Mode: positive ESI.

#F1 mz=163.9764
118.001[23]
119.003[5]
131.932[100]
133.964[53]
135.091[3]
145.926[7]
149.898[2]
Reads as inorganic or metal-containing ion. This scan alone may not settle the call. (p = 0.76). Eluted at 79 s.

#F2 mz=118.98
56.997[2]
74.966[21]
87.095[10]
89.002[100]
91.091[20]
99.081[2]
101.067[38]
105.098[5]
Reads as inorganic or metal-containing ion. This scan alone may not settle the call. (p = 0.78). Eluted at 80 s.

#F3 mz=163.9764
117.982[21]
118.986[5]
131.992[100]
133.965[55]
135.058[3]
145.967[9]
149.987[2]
Reads as inorganic or metal-containing ion. This scan alone may not settle the call. (p = 0.76). Eluted at 81 s.

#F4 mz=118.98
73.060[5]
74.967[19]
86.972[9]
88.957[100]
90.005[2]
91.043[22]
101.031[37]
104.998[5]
Reads as inorganic or metal-containing ion. This scan alone may not settle the call. (p = 0.78). Eluted at 81 s.

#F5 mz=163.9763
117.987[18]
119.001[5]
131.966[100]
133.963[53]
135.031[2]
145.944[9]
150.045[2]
Reads as inorganic or metal-containing ion. This scan alone may not settle the call. (p = 0.69). Eluted at 82 s.

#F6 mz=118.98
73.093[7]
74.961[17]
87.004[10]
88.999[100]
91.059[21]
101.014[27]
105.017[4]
Reads as inorganic or metal-containing ion. This scan alone may not settle the call. (p = 0.78). Eluted at 82 s.

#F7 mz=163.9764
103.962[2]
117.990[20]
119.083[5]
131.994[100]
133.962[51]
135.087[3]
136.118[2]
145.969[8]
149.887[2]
Reads as inorganic or metal-containing ion. This scan alone may not settle the call. (p = 0.74). Eluted at 83 s.

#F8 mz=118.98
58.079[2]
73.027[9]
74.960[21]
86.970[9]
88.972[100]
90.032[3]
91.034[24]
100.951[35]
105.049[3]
Reads as inorganic or metal-containing ion. This scan alone may not settle the call. (p = 0.78). Eluted at 83 s.

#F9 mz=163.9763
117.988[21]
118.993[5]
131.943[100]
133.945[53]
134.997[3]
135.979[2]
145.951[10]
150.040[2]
Reads as inorganic or metal-containing ion. (p = 0.80). Eluted at 84 s.

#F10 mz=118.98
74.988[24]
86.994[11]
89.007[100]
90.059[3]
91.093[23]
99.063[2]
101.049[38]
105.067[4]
Reads as inorganic or metal-containing ion. This scan alone may not settle the call. (p = 0.78). Eluted at 84 s.

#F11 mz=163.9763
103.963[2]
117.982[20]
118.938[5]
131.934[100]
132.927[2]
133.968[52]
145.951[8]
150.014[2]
Reads as inorganic or metal-containing ion. (p = 0.65). Eluted at 85 s.

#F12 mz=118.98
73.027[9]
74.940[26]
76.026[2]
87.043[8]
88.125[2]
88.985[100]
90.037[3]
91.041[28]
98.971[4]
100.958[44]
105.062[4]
Reads as inorganic or metal-containing ion. This scan alone may not settle the call. (p = 0.78). Eluted at 85 s.

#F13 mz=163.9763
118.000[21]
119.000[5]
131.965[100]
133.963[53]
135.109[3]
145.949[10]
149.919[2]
Reads as inorganic or metal-containing ion. This scan alone may not settle the call. (p = 0.78). Eluted at 86 s.

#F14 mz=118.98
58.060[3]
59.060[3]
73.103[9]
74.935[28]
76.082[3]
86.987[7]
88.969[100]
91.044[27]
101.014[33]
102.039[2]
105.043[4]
Reads as inorganic or metal-containing ion. This scan alone may not settle the call. (p = 0.78). Eluted at 86 s.

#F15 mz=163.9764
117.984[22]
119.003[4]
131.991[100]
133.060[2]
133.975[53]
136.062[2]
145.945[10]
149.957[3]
Reads as inorganic or metal-containing ion. This scan alone may not settle the call. (p = 0.78). Eluted at 87 s.

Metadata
Acquired on: LTQ Orbitrap Velos (Thermo Scientific)
Run type: pooled QC
Data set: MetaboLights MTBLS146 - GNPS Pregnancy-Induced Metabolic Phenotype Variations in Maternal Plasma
